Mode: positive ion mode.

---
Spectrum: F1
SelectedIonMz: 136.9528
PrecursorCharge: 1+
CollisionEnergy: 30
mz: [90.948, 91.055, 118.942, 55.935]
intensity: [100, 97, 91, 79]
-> Likely inorganic or metal-containing ion. Confidence 0.80. Retention time: 23.1 min.

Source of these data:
Source: Homo sapiens
Acquired on: Agilent 6545 QTOF
Material: breast cancer cells
Extract: 80% methanol
Genotype: KDM2B knockdown (shKDM2B)
Strain: MDA-MB-231
Run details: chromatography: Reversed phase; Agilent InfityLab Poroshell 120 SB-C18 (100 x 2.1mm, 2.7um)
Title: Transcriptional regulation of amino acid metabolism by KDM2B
